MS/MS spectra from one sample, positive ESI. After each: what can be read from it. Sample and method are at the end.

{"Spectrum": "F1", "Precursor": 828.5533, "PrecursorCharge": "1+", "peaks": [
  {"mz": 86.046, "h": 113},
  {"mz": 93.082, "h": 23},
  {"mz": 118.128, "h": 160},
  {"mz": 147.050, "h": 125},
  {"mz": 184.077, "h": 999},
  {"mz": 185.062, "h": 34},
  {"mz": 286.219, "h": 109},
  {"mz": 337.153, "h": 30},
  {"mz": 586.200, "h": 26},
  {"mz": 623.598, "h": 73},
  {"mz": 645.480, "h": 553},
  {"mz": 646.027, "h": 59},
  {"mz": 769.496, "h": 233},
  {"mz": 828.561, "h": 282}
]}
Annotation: Best ion formula, uncertain: C48H79NO8P+. tR 25.8 min.

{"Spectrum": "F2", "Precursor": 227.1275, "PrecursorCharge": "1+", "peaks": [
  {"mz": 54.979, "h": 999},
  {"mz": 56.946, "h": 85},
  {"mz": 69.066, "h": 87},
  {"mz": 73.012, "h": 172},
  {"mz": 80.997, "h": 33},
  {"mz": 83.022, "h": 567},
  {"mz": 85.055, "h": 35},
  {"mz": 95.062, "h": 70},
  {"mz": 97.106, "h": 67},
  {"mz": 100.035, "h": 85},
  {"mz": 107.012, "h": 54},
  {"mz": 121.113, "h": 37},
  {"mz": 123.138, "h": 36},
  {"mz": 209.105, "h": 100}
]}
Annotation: Best ion formula, uncertain: C12H19O4+. A better scan would help confirm this. Much of the strong signal is not assigned to this ion. tR 25.8 min.

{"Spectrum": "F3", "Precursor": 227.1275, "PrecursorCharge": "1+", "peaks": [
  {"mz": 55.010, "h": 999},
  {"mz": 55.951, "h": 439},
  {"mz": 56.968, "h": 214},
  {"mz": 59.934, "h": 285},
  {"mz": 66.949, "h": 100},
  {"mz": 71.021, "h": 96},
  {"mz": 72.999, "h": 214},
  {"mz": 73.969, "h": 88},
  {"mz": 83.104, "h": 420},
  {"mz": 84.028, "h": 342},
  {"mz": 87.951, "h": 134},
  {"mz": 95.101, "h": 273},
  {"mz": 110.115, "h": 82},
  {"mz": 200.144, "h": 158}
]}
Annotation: Composition C12H19O4+; not identified further. A better scan would help confirm this. Much of the strong signal is not assigned to this ion. tR 25.8 min.

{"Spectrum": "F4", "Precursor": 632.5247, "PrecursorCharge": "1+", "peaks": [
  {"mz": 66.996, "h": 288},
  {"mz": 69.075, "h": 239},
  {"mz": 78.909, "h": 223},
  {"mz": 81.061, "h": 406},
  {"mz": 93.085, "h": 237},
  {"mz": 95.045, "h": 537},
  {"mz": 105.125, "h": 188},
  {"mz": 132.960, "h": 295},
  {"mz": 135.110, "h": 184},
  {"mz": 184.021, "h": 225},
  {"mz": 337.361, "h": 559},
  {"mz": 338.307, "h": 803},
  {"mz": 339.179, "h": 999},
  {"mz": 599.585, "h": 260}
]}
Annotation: Composition C39H70NO5+; not identified further. A better scan would help confirm this. Much of the strong signal is not assigned to this ion. tR 25.7 min.

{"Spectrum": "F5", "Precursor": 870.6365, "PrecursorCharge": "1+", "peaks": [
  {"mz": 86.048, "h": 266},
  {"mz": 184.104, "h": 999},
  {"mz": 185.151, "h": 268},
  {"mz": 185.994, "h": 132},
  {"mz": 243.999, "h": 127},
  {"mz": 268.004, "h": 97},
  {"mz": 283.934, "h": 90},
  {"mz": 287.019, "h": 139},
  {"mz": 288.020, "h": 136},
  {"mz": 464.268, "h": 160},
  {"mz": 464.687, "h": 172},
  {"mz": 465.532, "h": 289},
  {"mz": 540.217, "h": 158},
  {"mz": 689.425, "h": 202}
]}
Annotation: Best ion formula, uncertain: C52H89NO7P+. A better scan would help confirm this. Much of the strong signal is not assigned to this ion. tR 25.7 min.

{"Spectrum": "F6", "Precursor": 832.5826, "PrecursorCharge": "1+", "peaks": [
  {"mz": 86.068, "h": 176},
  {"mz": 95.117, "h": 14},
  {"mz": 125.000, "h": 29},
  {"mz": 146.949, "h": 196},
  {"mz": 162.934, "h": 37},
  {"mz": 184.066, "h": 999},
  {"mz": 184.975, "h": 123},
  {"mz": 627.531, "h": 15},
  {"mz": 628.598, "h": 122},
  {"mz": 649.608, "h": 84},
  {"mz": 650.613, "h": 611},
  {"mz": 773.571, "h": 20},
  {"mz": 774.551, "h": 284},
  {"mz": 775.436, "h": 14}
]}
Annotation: Composition C46H84NNaO8P+; not identified further. A better scan would help confirm this. tR 25.7 min.

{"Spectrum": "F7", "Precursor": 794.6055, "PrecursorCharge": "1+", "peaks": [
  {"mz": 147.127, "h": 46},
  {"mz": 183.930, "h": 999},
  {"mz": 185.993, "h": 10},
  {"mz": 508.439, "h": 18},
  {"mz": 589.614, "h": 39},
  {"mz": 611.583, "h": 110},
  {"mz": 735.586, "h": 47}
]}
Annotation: Best ion formula, uncertain: C46H85NO7P+. Much of the strong signal is not assigned to this ion. tR 25.8 min.

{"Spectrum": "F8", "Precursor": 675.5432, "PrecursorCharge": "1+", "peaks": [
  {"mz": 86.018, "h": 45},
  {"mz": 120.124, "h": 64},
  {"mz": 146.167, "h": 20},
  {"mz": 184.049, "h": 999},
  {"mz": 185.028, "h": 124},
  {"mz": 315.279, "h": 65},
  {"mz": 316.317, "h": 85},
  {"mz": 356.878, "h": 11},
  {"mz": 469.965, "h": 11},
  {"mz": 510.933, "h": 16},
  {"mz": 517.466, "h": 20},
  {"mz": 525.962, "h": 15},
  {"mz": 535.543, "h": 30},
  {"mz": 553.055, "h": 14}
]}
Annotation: A weak lead: PE-Cer 35:1;O2, C37H75N2O6P, [M+H]+. A better scan would help confirm this. tR 25.8 min.

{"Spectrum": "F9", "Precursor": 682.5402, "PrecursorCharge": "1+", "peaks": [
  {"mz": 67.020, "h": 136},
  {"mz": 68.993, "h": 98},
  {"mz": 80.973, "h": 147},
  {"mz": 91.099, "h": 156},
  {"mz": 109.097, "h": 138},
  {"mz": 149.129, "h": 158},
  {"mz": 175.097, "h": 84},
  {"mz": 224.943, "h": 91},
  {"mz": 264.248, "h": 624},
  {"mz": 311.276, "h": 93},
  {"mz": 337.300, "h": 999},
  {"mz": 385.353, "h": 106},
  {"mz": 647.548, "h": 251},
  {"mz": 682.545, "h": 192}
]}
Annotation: Best ion formula, uncertain: C43H72NO5+. A better scan would help confirm this. Much of the strong signal is not assigned to this ion. tR 25.8 min.

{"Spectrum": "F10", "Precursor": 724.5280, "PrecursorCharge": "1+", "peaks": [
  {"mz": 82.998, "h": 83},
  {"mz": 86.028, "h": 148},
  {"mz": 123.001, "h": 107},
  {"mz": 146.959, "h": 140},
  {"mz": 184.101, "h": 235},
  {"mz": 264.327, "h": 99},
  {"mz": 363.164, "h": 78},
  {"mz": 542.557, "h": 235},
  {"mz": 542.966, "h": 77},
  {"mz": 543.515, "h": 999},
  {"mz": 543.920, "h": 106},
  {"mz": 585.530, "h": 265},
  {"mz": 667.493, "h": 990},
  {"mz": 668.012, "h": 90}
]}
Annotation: Best ion formula, uncertain: C41H75NO7P+. tR 25.7 min.

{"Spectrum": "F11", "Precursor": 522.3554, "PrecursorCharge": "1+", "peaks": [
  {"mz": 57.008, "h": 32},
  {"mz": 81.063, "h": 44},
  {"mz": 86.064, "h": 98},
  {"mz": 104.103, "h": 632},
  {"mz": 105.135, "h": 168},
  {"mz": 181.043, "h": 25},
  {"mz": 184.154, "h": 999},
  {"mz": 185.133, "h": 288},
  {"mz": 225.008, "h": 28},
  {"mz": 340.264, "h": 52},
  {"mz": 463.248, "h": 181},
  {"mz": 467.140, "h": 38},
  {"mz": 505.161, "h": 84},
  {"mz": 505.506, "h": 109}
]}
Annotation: Best ion formula, uncertain: C26H53NO7P+. Much of the strong signal is not assigned to this ion. tR 25.8 min.

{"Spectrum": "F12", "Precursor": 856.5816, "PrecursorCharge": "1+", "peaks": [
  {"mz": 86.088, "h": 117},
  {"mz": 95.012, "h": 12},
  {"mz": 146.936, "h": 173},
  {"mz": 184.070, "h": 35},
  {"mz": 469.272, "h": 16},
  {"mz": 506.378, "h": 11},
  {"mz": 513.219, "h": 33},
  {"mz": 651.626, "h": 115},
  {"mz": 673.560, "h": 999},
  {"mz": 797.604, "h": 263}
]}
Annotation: Composition C48H84NNaO8P+; not identified further. A better scan would help confirm this. tR 25.8 min.

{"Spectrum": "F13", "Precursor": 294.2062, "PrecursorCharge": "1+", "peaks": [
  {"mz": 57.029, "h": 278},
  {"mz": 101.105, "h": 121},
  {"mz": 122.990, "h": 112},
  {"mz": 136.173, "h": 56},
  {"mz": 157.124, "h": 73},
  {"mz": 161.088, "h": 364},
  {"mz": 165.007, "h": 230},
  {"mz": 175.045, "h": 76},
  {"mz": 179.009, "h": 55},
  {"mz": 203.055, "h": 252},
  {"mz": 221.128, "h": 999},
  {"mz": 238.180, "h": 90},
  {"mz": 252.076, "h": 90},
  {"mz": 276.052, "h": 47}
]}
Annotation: Best ion formula, uncertain: C17H28NO3+. Much of the strong signal is not assigned to this ion. tR 25.8 min.

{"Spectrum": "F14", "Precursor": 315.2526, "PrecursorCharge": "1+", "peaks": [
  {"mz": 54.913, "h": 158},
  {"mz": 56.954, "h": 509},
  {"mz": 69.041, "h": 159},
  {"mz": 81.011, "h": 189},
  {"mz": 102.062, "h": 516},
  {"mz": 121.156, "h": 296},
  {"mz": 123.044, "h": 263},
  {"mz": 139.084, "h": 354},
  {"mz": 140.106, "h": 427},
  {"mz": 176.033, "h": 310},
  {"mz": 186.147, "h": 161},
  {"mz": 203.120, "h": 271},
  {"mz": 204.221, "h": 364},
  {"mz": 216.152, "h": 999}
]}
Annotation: Best ion formula, uncertain: C18H35O4+. A better scan would help confirm this. Much of the strong signal is not assigned to this ion. tR 25.7 min.

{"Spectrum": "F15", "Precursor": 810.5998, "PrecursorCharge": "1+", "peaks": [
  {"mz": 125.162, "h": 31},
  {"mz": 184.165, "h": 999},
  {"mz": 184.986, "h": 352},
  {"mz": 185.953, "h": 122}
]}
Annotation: Best ion formula, uncertain: C46H85NO8P+. Much of the strong signal is not assigned to this ion. tR 25.8 min.

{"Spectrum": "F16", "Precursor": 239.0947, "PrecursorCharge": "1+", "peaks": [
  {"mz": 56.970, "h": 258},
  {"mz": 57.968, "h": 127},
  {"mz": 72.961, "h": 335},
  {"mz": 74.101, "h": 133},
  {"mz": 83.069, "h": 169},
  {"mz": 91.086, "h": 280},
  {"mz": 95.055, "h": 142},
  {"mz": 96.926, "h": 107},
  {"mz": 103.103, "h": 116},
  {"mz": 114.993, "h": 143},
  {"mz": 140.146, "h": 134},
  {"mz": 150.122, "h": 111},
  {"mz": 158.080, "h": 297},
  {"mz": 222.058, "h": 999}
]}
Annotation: No confident formula. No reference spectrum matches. tR 25.8 min.

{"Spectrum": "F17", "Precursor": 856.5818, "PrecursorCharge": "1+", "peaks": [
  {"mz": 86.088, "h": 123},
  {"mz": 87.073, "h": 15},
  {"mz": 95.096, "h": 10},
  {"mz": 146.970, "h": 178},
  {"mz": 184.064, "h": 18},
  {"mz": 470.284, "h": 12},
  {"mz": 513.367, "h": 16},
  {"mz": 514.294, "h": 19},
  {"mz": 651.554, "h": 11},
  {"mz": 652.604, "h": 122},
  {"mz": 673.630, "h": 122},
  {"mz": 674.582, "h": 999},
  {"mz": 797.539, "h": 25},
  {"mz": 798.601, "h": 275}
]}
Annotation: A weak lead: PC 40:6, C48H84NO8P, [M+Na]+. A better scan would help confirm this. tR 25.8 min.

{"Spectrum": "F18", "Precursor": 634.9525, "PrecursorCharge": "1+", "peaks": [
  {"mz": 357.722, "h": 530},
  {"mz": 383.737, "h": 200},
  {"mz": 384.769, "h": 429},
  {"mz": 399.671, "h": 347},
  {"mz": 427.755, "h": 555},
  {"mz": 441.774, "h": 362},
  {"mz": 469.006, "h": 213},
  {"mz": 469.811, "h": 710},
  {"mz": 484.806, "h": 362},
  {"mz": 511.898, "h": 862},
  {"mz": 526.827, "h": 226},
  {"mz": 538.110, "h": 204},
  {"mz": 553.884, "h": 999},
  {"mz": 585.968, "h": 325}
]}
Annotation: Likely inorganic or metal-containing ion. tR 25.8 min.

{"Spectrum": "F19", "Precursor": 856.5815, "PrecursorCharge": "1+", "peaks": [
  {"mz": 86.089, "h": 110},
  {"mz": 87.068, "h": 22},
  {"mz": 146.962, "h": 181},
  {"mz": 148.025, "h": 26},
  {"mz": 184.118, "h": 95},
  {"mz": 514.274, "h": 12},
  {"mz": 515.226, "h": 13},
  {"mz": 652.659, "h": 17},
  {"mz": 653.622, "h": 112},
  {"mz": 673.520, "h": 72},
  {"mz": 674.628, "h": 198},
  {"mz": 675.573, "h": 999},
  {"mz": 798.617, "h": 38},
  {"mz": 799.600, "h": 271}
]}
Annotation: Best ion formula, uncertain: C48H84NNaO8P+. A better scan would help confirm this. tR 25.8 min.

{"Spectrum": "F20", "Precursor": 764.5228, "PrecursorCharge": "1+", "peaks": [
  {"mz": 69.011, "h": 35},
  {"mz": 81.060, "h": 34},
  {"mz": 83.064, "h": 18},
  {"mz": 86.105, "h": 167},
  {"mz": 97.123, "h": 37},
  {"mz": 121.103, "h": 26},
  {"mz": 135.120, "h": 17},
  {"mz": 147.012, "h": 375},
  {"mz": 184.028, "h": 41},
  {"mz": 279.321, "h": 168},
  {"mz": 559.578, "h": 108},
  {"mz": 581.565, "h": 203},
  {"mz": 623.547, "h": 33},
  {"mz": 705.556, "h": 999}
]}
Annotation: Ion C43H75NO8P+, likely [M+NH4]+ of C43H71O8P; structure open. tR 25.8 min.

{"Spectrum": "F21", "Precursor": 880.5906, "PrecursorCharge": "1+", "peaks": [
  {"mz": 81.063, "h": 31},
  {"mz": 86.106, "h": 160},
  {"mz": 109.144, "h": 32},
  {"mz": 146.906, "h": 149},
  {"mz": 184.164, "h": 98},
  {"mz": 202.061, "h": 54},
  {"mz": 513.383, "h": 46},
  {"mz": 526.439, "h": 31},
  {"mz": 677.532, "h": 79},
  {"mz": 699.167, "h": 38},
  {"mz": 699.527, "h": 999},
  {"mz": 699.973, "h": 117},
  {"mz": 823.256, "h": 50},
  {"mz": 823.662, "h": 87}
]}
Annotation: Best ion formula, uncertain: C45H87NO13P+. A better scan would help confirm this. tR 25.8 min.
Peak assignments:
m/z 677.532 C41H73O7+
m/z 699.527 C39H73NO9+•

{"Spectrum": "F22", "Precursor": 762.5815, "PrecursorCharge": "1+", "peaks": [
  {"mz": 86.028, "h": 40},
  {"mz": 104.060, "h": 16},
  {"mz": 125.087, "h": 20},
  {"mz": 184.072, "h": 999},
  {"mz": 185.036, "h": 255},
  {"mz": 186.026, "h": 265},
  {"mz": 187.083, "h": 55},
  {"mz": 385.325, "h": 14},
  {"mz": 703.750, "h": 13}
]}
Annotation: Best ion formula, uncertain: C45H81NO6P+. tR 25.8 min.
Peak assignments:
m/z 184.072 C5H15NO4P+
m/z 185.036 C8H10O3P+

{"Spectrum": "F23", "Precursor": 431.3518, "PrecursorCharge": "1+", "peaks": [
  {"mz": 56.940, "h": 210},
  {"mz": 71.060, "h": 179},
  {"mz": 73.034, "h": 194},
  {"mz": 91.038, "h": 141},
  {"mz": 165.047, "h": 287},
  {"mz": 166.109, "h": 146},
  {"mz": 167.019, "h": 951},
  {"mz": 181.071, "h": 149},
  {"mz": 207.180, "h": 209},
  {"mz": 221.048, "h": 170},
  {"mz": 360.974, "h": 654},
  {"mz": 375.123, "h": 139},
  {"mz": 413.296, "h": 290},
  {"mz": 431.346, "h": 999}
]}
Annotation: No confident formula. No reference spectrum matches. tR 25.8 min.

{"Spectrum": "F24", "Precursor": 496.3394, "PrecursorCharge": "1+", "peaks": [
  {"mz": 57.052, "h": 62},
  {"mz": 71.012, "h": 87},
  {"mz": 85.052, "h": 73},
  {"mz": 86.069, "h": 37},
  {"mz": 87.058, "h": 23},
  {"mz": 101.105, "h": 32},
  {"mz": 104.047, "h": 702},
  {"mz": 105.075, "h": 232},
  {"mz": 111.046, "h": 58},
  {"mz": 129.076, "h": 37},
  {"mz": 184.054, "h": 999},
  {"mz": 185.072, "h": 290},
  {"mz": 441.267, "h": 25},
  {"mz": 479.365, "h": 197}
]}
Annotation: Composition C24H51NO7P+; not identified further. A better scan would help confirm this. tR 25.7 min.

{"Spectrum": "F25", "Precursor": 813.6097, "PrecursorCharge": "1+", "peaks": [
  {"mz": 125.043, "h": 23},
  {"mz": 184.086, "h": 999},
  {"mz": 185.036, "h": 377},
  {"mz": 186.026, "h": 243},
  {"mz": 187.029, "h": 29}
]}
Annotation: Best ion formula, uncertain: C45H86N2O8P+. Another ion of the same compound would help confirm this. tR 25.8 min.
Peak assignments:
m/z 185.036 C8H10O3P+
m/z 186.026 C6H6N2O5+•

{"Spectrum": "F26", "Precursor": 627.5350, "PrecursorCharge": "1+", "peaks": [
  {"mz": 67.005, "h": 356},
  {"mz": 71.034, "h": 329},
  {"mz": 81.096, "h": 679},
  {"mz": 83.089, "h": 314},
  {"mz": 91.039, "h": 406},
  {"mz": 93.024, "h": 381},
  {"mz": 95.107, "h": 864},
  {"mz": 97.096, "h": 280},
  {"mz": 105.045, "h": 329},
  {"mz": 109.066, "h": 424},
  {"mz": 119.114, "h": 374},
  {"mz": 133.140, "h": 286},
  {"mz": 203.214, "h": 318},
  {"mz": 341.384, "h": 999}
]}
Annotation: Best ion formula, uncertain: C41H71O4+. A better scan would help confirm this. tR 25.8 min.

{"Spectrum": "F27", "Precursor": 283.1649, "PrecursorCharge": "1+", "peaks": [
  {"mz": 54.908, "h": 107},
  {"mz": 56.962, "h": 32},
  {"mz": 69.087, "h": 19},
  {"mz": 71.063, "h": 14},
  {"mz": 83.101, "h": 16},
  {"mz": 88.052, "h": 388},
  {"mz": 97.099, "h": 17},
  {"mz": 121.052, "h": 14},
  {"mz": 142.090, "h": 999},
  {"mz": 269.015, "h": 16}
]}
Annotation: Best ion formula, uncertain: C14H23N2O4+. A better scan would help confirm this. Much of the strong signal is not assigned to this ion. tR 25.8 min.

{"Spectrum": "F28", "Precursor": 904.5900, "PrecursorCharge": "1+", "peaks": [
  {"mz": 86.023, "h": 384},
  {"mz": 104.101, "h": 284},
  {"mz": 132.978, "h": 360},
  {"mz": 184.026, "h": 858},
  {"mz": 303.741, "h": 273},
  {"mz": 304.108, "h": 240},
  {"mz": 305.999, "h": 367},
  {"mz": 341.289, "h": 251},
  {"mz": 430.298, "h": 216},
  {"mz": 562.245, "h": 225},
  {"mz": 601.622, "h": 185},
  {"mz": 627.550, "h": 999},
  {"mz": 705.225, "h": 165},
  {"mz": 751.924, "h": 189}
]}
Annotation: Best ion formula, uncertain: C47H87NO13P+. tR 25.7 min.

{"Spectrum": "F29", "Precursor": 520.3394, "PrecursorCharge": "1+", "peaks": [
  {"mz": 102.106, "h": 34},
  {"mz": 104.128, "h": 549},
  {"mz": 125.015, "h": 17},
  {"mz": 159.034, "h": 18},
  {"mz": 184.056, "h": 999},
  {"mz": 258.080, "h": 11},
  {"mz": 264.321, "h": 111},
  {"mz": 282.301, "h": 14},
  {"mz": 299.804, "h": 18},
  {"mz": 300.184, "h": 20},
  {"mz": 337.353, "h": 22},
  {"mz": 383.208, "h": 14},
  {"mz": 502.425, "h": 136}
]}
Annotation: Composition C26H51NO7P+; not identified further. A better scan would help confirm this. tR 25.7 min.

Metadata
Species: Homo sapiens
Instrument: Orbitrap Eclipse
Method: MS/MS in quadrupole linear ion trap
Material: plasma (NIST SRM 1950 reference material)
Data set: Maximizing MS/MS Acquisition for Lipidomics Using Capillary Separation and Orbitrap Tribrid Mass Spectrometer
